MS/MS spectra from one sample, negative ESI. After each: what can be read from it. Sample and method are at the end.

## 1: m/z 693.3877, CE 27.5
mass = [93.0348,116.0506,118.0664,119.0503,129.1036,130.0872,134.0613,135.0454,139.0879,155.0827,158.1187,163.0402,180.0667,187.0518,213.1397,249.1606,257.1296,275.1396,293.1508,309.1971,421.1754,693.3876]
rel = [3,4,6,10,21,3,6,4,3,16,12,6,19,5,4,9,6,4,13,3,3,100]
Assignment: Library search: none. Ranked ion formulas (unconfirmed): C36H58N2O9P- 0.35. Small ions: 158.1187 C8H16NO2-, 155.0827 C7H11N2O2-, 129.1036 C6H13N2O-.

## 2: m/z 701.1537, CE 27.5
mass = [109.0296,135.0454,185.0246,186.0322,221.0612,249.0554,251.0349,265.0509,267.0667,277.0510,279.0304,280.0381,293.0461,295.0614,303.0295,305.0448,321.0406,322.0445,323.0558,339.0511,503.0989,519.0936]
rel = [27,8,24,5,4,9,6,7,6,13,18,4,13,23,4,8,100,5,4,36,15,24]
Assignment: Assigned ions: 519.0936 C27H19O11-, 339.0511 C18H11O7-, 295.0614 C17H11O5-, 109.0296 C6H5O2-. C36H29O15-; most likely C36H30O15 as [M-H]-. No structure assigned. (p = 0.99).
Chance of each structure for C36H30O15 [M-H]-: 12% O=C(C=Cc1ccc(O)c2c1C(C(=O)OC(Cc1ccc(O)cc1)C(=O)O)C(c1ccc(O)c(O)c1)O2)OC(Cc1ccc(O)c(O)c1)C(=O)O; 88% not listed

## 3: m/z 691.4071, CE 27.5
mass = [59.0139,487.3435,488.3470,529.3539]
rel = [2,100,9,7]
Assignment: Fragment formulas: 529.3539 C32H49O6-, 487.3435 C30H47O5-. [M-H]- of C38H60O11; a weak lead is CC(=O)OCC1OC(OC(=O)C23CCC(C)C(C)(O)C2C2=CCC4C5(C)CC(O)C(O)C(C)(C)C5CCC4(C)C2(C)CC3)C(O)C(O)C1O or something close to it. Likely class: Prenol lipids. (p = 0.50).
Chance of each structure for C38H60O11 [M-H]-: 29% CC(=O)OCC1OC(OC(=O)C23CCC(C)C(C)(O)C2C2=CCC4C5(C)CC(O)C(O)C(C)(C)C5CCC4(C)C2(C)CC3)C(O)C(O)C1O; 71% not listed

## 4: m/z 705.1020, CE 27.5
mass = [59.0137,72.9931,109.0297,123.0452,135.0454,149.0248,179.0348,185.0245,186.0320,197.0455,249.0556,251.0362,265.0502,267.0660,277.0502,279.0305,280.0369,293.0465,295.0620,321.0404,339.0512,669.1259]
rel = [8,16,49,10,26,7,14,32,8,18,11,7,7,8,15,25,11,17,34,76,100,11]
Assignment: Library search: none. No confident formula. Precursor loses HCl to 669.1259. Small ions: 123.0452 C7H7O2-, 109.0297 C6H5O2-, 72.9931 C2HO3-.

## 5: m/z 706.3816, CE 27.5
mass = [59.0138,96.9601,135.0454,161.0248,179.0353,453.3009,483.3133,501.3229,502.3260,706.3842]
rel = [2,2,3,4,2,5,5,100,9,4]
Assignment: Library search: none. No confident formula.

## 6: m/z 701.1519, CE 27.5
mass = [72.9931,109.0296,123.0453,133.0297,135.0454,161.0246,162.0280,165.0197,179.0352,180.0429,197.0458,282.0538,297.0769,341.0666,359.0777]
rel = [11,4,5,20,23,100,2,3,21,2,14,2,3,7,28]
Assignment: [M-H]- of C36H30O15; a weak lead is O=C(C=Cc1ccc(O)c(O)c1)OC(Cc1cccc2c1C(C(=O)OC(Cc1ccc(O)c(O)c1)C(=O)O)C(c1ccc(O)c(O)c1)O2)C(=O)O or something close to it. (p = 0.50).

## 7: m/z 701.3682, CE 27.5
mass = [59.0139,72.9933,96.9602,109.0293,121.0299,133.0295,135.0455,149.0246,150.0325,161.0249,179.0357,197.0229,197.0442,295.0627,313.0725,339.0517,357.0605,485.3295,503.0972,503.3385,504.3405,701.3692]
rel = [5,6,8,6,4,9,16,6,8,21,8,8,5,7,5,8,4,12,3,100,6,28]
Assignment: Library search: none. No confident formula. Small ions: 109.0293 C6H5O2-, 72.9933 C2HO3-, 59.0139 C2H3O2-.

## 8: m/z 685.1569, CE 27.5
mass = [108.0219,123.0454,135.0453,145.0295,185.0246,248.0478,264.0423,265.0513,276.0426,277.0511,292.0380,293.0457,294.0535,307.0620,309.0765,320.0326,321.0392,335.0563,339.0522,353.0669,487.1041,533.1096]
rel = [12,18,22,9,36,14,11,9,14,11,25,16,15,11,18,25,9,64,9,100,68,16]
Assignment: [M-H]- of C36H30O14; a weak lead is O=C(C=Cc1ccc(O)c2c1C(C(=O)OC(Cc1ccc(O)c(O)c1)C(=O)O)C(c1ccc(O)c(O)c1)O2)OC(Cc1ccccc1)C(=O)O or something close to it. (p = 0.51).

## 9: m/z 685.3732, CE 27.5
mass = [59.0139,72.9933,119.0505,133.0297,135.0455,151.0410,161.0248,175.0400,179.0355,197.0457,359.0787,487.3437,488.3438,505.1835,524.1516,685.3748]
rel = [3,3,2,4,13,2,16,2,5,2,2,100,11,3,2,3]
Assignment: Assigned ions: 487.3437 C30H47O5-, 161.0248 C9H5O3-. [M+Cl]- of C36H58O10; probably CC1(C)CCC2(C(=O)OC3OC(CO)C(O)C(O)C3O)CCC3(C)C(=CCC4C5(C)CC(O)C(O)C(C)(C)C5CCC43C)C2C1O or a near isomer. Likely class: Prenol lipids. (p = 0.73).
Chance of each structure for C36H58O10 [M+Cl]-: 28% Rosamultin, CC1CCC2(C(=O)OC3OC(CO)C(O)C(O)C3O)CCC3(C)C(=CCC4C5(C)CC(O)C(O)C(C)(C)C5CCC43C)C2C1(C)O; 14% Pedunculoside, CC1CCC2(C(=O)OC3OC(CO)C(O)C(O)C3O)CCC3(C)C(=CCC4C5(C)CCC(O)C(C)(CO)C5CCC43C)C2C1(C)O; 4% CC1(C)CCC2(C(=O)OC3OC(CO)C(O)C(O)C3O)CCC3(C)C(=CCC4C5(C)CC(O)C(O)C(C)(C)C5CCC43C)C2C1O; 3% CC1(C)CCC2(C(=O)OC3OC(CO)C(O)C(O)C3O)CCC3(C)C(=CCC4C5(C)CCC(O)C(C)(CO)C5CCC43C)C2C1O; 51% not listed

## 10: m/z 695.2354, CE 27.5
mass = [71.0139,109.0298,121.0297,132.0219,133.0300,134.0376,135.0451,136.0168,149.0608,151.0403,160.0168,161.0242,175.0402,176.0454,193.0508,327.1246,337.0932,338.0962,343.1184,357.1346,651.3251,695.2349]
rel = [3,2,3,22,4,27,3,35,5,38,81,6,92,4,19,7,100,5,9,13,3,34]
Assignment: Fragment formulas: 357.1346 C20H21O6-, 343.1184 C19H19O6-, 337.0932 C16H17O8-, 193.0508 C10H9O4-, 175.0402 C10H7O3-, 151.0403 C8H7O3-. [M-H]- of C36H40O14; a weak lead is Pinoresinol-4'-o-[6'-o-(e)-feruloyl]-beta-glucopyranoside, COc1cc(C=CC(=O)OCC2OC(Oc3ccc(C4OCC5C(c6ccc(O)c(OC)c6)OCC45)cc3OC)C(O)C(O)C2O)ccc1O or something close to it. (p = 0.52).
Chance of each structure for C36H40O14 [M-H]-: 6% COc1cc(C=CC(=O)OC2C(Oc3ccc(C4OCC5C(c6ccc(O)c(OC)c6)OCC45)cc3OC)OC(CO)C(O)C2O)ccc1O (in silico); 4% COc1cc(C=CC(=O)OC2C(O)C(CO)OC(Oc3ccc(C4OCC5C(c6ccc(O)c(OC)c6)OCC45)cc3OC)C2O)ccc1O (in silico); 3% Pinoresinol-4'-o-[6'-o-(e)-feruloyl]-beta-glucopyranoside, COc1cc(C=CC(=O)OCC2OC(Oc3ccc(C4OCC5C(c6ccc(O)c(OC)c6)OCC45)cc3OC)C(O)C(O)C2O)ccc1O; 87% not listed

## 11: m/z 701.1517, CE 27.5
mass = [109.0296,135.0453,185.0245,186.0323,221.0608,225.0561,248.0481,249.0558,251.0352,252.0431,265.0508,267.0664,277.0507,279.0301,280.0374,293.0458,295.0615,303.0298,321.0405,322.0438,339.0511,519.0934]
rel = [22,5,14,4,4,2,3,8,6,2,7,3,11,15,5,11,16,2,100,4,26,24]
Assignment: Assigned ions: 519.0934 C27H19O11-, 339.0511 C18H11O7-, 295.0615 C17H11O5-, 293.0458 C17H9O5-, 277.0507 C17H9O4-, 109.0296 C6H5O2-. C36H29O15-; most likely C36H30O15 as [M-H]-. No structure assigned. (p = 0.99).
Chance of each structure for C36H30O15 [M-H]-: 12% O=C(C=Cc1ccc(O)c2c1C(C(=O)OC(Cc1ccc(O)cc1)C(=O)O)C(c1ccc(O)c(O)c1)O2)OC(Cc1ccc(O)c(O)c1)C(=O)O; 88% not listed

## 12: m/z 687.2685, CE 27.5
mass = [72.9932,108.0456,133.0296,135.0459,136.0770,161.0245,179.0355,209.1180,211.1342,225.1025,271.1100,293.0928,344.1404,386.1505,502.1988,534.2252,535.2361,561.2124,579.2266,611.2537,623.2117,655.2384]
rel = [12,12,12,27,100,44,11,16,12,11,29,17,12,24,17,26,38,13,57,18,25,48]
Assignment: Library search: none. No confident formula. Small ions: 136.0770 C8H10NO-, 108.0456 C6H6NO-, 72.9932 C2HO3-.

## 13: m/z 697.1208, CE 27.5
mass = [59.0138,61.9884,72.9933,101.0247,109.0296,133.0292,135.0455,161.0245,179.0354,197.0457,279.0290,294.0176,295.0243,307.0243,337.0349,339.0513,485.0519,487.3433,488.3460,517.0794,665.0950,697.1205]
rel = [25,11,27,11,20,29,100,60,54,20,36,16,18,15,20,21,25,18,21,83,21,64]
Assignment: Tentative composition C36H25O15-. (p = 0.73).

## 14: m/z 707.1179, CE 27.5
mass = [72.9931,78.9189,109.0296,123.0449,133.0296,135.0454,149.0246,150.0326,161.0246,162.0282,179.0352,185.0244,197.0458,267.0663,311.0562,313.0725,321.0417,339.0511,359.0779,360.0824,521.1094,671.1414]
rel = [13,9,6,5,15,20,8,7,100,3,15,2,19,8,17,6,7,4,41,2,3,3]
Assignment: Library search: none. No confident formula. Small ions: 123.0449 C7H7O2-, 109.0296 C6H5O2-, 72.9931 C2HO3-.

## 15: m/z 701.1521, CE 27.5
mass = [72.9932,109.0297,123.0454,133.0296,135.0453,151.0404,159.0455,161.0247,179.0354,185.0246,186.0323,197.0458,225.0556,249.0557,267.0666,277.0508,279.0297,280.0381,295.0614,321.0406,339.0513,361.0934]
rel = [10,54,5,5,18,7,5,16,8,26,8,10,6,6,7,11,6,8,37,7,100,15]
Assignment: Fragment formulas: 339.0513 C18H11O7-, 295.0614 C17H11O5-, 135.0453 C8H7O2-, 109.0297 C6H5O2-. C36H29O15-; most likely C36H30O15 as [M-H]-. No structure assigned. (p = 0.95).
Chance of each structure for C36H30O15 [M-H]-: 12% O=C(C=Cc1ccc(O)c2c1C(C(=O)OC(Cc1ccc(O)cc1)C(=O)O)C(c1ccc(O)c(O)c1)O2)OC(Cc1ccc(O)c(O)c1)C(=O)O; 88% not listed

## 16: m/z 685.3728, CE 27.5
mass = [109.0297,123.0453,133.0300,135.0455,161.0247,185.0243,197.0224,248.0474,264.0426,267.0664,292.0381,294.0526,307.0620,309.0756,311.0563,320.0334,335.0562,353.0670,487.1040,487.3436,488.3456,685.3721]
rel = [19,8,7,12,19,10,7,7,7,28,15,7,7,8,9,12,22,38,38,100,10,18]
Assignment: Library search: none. No confident formula. Small ions: 123.0453 C7H7O2-, 109.0297 C6H5O2-.

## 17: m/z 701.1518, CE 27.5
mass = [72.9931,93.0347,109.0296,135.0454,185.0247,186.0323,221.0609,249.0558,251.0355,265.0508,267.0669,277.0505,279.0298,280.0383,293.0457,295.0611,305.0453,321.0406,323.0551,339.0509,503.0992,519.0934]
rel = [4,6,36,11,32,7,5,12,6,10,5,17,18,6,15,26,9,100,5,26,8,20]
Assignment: Fragment formulas: 339.0509 C18H11O7-, 109.0296 C6H5O2-. C36H29O15-; most likely C36H30O15 as [M-H]-. No structure assigned. (p = 0.99).
Chance of each structure for C36H30O15 [M-H]-: 12% O=C(C=Cc1ccc(O)c2c1C(C(=O)OC(Cc1ccc(O)cc1)C(=O)O)C(c1ccc(O)c(O)c1)O2)OC(Cc1ccc(O)c(O)c1)C(=O)O; 88% not listed

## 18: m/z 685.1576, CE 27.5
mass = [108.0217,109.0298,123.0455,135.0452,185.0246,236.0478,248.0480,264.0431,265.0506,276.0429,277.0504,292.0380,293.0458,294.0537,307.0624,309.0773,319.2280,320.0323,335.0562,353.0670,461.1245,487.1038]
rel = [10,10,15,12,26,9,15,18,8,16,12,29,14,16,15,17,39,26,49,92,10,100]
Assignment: Peaks explained: 487.1038 C27H19O9-, 353.0670 C19H13O7-, 335.0562 C19H11O6-, 309.0773 C18H13O5-, 307.0624 C18H11O5-, 123.0455 C7H7O2-. [M-H]- of C36H30O14; a weak lead is O=C(C=Cc1ccc(O)c2c1C(C(=O)OC(Cc1ccc(O)c(O)c1)C(=O)O)C(c1ccc(O)c(O)c1)O2)OC(Cc1ccccc1)C(=O)O or something close to it. (p = 0.51).

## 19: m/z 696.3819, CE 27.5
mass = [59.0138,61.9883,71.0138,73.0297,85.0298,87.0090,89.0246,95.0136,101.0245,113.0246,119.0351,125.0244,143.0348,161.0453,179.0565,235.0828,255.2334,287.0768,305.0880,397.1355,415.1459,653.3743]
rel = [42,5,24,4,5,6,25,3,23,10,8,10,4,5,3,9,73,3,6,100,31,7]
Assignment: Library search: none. Ranked ion formulas (unconfirmed): C36H60NO8P2- 0.13. Small ions: 89.0246 C3H5O3-, 71.0138 C3H3O2-, 59.0138 C2H3O2-.

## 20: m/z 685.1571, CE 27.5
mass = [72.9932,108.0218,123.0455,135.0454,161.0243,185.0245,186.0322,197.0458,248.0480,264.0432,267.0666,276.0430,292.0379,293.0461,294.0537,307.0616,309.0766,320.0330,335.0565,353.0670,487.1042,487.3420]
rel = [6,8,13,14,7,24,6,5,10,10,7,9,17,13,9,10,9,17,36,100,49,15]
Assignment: Fragment formulas: 487.1042 C27H19O9-, 353.0670 C19H13O7-, 335.0565 C19H11O6-, 293.0461 C17H9O5-, 135.0454 C8H7O2-, 123.0455 C7H7O2-. [M-H]- of C36H30O14; a weak lead is O=C(C=Cc1ccc(O)c2c1C(C(=O)OC(Cc1ccc(O)c(O)c1)C(=O)O)C(c1ccc(O)c(O)c1)O2)OC(Cc1ccccc1)C(=O)O or something close to it. Likely class: 2-arylbenzofuran flavonoids. (p = 0.51).

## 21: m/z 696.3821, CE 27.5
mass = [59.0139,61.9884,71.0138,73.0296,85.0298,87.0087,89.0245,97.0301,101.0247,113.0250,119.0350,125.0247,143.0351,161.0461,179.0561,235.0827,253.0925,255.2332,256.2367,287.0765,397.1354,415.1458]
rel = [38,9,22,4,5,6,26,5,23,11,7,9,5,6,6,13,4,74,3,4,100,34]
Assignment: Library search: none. No confident formula. Small ions: 101.0247 C4H5O3-, 89.0245 C3H5O3-, 59.0139 C2H3O2-.

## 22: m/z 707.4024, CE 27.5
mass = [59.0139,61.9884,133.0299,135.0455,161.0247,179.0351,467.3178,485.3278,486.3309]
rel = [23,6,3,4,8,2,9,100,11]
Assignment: Fragments: 485.3278 C30H45O5-, 59.0139 C2H3O2-. C38H59O12-; most likely C36H56O10 as [M+CH3COO]-. No structure assigned. Likely class: Prenol lipids. (p = 0.81).
